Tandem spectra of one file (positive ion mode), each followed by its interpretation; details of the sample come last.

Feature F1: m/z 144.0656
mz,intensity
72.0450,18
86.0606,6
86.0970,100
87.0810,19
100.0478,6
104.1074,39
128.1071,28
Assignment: Ion formula C6H10NO3+; adduct and structure open. A better scan would help confirm this. Some main peaks are unassigned, so the spectrum may be mixed. RT 391 s.

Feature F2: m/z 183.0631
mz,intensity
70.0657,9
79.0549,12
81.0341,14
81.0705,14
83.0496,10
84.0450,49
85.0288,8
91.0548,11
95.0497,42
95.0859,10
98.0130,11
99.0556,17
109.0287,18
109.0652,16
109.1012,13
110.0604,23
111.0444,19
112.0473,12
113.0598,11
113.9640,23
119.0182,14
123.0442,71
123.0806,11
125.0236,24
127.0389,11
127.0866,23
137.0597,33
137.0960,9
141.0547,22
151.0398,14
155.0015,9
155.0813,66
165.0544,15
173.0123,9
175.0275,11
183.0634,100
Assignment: Small ions: 141.0547 C7H9O3+, 127.0389 C6H7O3+, 125.0236 C6H5O3+, 113.0598 C6H9O2+, 111.0444 C6H7O2+, 110.0604 C6H8NO+, 109.0287 C6H5O2+, 85.0288 C4H5O2+, 83.0496 C5H7O+, 81.0705 C6H9+. RT 394 s.

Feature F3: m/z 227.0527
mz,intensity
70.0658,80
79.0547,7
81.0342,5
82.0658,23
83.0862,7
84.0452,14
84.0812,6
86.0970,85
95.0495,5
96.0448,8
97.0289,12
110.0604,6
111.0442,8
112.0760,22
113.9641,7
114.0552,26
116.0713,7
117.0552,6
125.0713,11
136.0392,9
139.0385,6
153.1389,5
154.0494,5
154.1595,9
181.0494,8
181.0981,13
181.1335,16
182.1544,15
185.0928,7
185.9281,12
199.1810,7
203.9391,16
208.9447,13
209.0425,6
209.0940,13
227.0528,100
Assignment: Small ions: 117.0552 C5H9O3+, 111.0442 C6H7O2+, 97.0289 C5H5O2+, 96.0448 C5H6NO+, 95.0495 C6H7O+. RT 395 s.

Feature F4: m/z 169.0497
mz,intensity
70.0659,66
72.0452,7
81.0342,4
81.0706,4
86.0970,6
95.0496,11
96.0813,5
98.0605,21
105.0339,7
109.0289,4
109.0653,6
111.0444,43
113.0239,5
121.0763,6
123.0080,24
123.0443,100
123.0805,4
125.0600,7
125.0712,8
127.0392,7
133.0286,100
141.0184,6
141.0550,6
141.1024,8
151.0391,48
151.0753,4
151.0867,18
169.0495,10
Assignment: Neutral losses: H2O to 151.0391, 2 H2O to 133.0286, CH2O2 to 123.0443, C2H6O to 123.0080. Small ions: 151.0391 C8H7O3+, 141.0550 C7H9O3+, 141.0184 C6H5O4+, 127.0392 C6H7O3+, 125.0600 C7H9O2+, 123.0443 C7H7O2+, 111.0444 C6H7O2+, 109.0653 C7H9O+, 95.0496 C6H7O+. RT 399 s.

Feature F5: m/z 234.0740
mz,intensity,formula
72.0813,6,C4H10N+
72.9378,12,
74.0244,7,C2H4NO2+
84.0450,7,C4H6NO+
85.0290,64,C4H5O2+
86.0608,17,C4H8NO+
86.0970,7,
88.0399,9,C3H6NO2+
90.0556,48,C3H8NO2+
90.9483,18,
104.0710,21,C4H10NO2+
105.0375,20,
105.0704,39,C8H9+
109.0289,8,C6H5O2+
117.0551,7,C5H9O3+
125.9611,6,
130.0503,6,C5H8NO3+
131.9507,9,
142.0860,7,C7H12NO2+ (loss of C3HNaO2)
144.0445,45,C9H6NO+ (loss of CH7NaO3)
145.0495,7,
152.0703,8,C8H10NO2+ (loss of C2H3NaO2)
152.9911,7,
156.0659,14,C7H10NO3+ (loss of C3H3NaO)
157.9666,18,
160.9535,10,
162.0550,10,C9H8NO2+ (loss of CH5NaO2)
175.9767,12,
187.9771,7,
188.0185,10,
188.0922,11,
205.9873,40,
216.0295,64,
216.0658,8,
216.0853,7,
234.0743,100,C10H13NNaO4+ (precursor)
Assignment: Tentative composition C10H13NNaO4+. This ion alone may not settle the call. Estimated probability 0.78. RT 399 s.

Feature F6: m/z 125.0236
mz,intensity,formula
79.0185,100,C5H3O+ (loss of CH2O2)
79.0549,17,
83.0134,64,C4H3O2+ (loss of C2H2O)
95.0497,5,
97.0289,75,C5H5O2+ (loss of CO)
97.0653,14,
101.0238,7,
107.0495,8,
125.0236,63,C6H5O3+ (precursor)
Assignment: Tentative composition C6H5O3+. Estimated probability 0.79. RT 401 s.
Possible structures (probability): O=C1C=CC(O)=CC1=O as [M+H]+ (in silico), p=8%; 2,5-Furandicarboxaldehyde, O=Cc1ccc(C=O)o1 as [M+H]+, p=6%; cis,cis-muconic acid, O=C(O)C=CC=CC(=O)O as [M+H-H2O]+, p=5%; 2-(5-oxofuran-2-ylidene)acetaldehyde, O=CC=C1C=CC(=O)O1 as [M+H]+, p=3%; other, p=78%

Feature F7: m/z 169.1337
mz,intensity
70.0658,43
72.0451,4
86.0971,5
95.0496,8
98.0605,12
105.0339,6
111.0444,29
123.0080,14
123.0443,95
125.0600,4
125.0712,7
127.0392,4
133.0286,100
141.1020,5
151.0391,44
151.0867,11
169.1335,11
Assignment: Tentative composition C9H17N2O+. A better scan would help confirm this. Some main peaks are unassigned, so the spectrum may be mixed. RT 403 s.

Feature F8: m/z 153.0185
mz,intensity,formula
79.0549,12,
83.0134,59,C4H3O2+ (loss of C3H2O2)
95.0497,5,
97.0289,10,C5H5O2+ (loss of C2O2)
101.0238,5,
107.0495,14,
107.0859,4,
125.0236,100,C6H5O3+ (loss of CO)
135.0442,97,
Assignment: Tentative composition C7H5O4+. Estimated probability 0.60. RT 403 s.

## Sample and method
Organism listed for the study: Streptomyces
MS platform: Q Exactive
Extract: methanol
Genotype: wild type
Dataset: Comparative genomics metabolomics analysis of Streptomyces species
